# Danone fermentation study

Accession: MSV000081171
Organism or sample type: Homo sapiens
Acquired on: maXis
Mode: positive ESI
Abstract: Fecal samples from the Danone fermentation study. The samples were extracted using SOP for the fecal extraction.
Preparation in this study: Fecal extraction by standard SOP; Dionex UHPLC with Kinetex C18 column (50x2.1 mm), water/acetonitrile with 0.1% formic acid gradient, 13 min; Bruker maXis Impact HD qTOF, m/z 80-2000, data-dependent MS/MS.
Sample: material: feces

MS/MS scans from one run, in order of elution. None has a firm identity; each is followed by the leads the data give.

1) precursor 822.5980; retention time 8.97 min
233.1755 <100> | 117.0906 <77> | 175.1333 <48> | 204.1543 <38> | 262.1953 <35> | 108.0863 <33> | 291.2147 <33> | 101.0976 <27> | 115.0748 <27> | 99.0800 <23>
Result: No annotation.

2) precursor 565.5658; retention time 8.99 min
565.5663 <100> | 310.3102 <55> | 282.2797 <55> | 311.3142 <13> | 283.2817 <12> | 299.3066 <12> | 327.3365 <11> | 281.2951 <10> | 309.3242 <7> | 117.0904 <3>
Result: [M+H]+ of C36H72N2O2; probably N-[2-(hexadecanoylamino)ethyl]octadecanamide, CCCCCCCCCCCCCCCCCC(=O)NCCNC(=O)CCCCCCCCCCCCCCC or a near isomer.
Candidates for C36H72N2O2 [M+H]+, with the chance of each: N-[2-(hexadecanoylamino)ethyl]octadecanamide, CCCCCCCCCCCCCCCCCC(=O)NCCNC(=O)CCCCCCCCCCCCCCC (0.72); other (0.28)

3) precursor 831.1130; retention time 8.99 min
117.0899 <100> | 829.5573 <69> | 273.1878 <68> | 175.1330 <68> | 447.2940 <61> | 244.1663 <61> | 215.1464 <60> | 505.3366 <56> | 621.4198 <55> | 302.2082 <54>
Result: Unknown.

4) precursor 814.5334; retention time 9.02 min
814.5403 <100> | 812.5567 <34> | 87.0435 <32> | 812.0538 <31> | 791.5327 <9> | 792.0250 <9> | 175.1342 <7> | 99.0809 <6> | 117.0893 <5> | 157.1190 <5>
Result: Low-mass fragments fit 99.0809 C6H11O+, 87.0435 C4H7O2+.

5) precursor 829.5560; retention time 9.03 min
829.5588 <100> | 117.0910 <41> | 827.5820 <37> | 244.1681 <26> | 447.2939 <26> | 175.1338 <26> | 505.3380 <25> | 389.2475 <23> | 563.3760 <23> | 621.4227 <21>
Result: Low-mass fragments fit 117.0910 C6H13O2+.

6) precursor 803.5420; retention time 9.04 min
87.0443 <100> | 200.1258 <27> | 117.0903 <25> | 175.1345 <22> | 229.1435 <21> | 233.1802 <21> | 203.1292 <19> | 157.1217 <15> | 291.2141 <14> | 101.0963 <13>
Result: Ion formula probably C48H76NaO8+. A better scan would help confirm this.

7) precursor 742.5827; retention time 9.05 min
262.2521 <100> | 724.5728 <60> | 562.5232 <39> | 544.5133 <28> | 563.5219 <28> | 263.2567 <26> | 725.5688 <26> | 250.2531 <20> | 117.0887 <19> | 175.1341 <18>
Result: The ion is C42H80NO9+. A better scan would help confirm this.

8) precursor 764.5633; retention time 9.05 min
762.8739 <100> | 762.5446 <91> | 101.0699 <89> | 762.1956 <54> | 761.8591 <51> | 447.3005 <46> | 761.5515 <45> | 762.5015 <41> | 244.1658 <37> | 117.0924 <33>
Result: The ion is C42H79NNaO9+. This ion alone may not settle the call.

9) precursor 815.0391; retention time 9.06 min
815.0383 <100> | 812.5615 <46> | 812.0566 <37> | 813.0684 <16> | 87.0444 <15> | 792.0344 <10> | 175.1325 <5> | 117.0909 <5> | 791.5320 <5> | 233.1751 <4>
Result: Low-mass fragments fit 117.0909 C6H13O2+, 87.0444 C4H7O2+.

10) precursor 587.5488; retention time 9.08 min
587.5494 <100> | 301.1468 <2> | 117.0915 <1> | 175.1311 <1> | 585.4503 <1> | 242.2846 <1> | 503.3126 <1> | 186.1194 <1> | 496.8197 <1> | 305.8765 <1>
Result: Ion formula probably C36H72N2NaO2+. This ion alone may not settle the call.

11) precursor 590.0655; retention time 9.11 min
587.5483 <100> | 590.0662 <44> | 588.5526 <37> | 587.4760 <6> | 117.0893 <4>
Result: Likely inorganic or metal-containing ion. A better scan would help confirm this.

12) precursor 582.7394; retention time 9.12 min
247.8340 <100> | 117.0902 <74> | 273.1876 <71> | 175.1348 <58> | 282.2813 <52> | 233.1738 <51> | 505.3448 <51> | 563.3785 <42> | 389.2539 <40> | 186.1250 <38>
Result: No annotation.

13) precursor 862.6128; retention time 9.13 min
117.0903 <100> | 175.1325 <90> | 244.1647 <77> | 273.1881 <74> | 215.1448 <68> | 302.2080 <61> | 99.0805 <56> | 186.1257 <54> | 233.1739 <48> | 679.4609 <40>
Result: Low-mass fragments fit 99.0805 C6H11O+.

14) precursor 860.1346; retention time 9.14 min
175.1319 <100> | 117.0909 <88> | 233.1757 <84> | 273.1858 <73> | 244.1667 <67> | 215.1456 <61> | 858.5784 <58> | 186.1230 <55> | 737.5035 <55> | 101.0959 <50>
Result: No annotation.

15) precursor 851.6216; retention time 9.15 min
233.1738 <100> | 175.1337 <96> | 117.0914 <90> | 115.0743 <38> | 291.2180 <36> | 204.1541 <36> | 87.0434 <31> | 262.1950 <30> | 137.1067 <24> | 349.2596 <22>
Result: Low-mass fragments fit 137.1067 C8H13N2+, 117.0914 C6H13O2+, 87.0434 C4H7O2+.

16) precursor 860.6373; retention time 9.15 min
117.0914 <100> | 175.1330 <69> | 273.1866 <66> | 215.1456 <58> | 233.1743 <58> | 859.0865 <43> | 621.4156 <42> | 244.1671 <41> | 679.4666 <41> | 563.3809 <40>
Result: Low-mass fragments fit 117.0914 C6H13O2+.

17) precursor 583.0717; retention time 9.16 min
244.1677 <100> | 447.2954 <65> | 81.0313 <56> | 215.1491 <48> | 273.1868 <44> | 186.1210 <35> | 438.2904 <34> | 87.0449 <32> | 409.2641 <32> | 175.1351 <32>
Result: Low-mass fragments fit 87.0449 C4H7O2+.

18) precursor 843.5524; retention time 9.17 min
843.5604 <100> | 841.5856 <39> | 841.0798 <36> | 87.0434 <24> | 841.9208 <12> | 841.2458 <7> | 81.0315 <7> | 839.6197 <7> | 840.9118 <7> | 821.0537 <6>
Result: Low-mass fragments fit 87.0434 C4H7O2+.

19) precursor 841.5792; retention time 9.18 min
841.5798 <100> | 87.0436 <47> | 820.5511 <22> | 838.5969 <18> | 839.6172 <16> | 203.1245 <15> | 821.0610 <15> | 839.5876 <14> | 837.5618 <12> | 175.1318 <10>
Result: Low-mass fragments fit 87.0436 C4H7O2+.

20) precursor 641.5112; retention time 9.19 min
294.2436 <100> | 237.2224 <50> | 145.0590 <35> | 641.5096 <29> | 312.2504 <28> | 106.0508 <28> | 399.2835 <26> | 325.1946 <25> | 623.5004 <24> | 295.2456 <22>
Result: Ion C36H69N2O7+, likely [M+H]+ of C36H68N2O7; structure open.

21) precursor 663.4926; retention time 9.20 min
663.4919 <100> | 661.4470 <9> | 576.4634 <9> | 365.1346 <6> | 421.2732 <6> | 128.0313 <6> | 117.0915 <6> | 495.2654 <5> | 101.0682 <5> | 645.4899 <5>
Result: Ion formula probably C36H68N2NaO7+. A better scan would help confirm this.

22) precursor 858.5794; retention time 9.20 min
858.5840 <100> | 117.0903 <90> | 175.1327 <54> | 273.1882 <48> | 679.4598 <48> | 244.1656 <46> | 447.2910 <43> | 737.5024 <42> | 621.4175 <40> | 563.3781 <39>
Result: No annotation.

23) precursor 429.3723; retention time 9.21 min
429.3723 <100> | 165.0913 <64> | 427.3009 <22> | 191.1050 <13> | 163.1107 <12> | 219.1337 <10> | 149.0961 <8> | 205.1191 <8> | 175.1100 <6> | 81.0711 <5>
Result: The ion is C29H49O2+. A better scan would help confirm this.

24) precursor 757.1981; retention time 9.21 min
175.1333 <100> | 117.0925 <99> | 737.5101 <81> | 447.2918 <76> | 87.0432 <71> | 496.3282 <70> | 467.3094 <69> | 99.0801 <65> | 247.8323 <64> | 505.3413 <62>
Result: Low-mass fragments fit 87.0432 C4H7O2+.

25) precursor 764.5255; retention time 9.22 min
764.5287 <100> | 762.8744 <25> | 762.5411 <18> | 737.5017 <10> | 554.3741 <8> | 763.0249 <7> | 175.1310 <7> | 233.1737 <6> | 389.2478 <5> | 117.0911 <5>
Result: Low-mass fragments fit 117.0911 C6H13O2+.

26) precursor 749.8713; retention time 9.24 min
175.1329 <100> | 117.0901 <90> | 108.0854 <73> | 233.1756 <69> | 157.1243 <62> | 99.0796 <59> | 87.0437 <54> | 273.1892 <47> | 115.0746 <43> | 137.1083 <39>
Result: Low-mass fragments fit 87.0437 C4H7O2+.

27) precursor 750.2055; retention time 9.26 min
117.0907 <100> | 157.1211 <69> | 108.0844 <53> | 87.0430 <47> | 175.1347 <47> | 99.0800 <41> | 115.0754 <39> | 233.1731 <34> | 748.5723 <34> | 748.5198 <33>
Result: Low-mass fragments fit 115.0754 C6H11O2+, 87.0430 C4H7O2+.

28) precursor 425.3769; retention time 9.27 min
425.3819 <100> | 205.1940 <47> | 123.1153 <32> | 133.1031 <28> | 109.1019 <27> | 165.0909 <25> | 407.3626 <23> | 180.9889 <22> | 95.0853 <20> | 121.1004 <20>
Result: Low-mass fragments fit 121.1004 C9H13+, 109.1019 C8H13+, 95.0853 C7H11+.

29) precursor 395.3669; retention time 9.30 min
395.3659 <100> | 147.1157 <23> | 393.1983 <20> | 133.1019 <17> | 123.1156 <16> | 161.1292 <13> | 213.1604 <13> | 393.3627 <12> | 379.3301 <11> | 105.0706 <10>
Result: Ion formula probably C29H47+. A better scan would help confirm this.

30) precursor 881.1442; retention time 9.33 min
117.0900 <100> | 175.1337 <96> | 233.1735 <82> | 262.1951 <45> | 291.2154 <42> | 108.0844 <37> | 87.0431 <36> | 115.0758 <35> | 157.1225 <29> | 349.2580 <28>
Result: Low-mass fragments fit 157.1225 C9H17O2+, 115.0758 C6H11O2+, 87.0431 C4H7O2+.

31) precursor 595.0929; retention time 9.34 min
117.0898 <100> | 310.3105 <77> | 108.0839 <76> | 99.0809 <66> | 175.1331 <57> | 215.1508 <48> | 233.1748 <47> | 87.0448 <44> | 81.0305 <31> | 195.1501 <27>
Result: Low-mass fragments fit 99.0809 C6H11O+, 87.0448 C4H7O2+.

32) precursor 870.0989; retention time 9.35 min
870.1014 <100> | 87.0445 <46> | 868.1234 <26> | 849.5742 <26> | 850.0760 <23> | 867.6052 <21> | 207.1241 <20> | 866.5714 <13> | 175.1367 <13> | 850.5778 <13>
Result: Low-mass fragments fit 87.0445 C4H7O2+.

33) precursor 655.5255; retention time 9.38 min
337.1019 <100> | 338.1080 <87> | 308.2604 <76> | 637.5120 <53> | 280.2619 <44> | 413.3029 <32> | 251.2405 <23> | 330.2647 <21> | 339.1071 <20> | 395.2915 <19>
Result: The ion is C37H71N2O7+. A better scan would help confirm this.

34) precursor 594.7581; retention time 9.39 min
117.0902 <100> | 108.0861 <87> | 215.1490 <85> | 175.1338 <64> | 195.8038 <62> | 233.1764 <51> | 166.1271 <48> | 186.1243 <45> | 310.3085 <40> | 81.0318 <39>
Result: No confident match or formula.
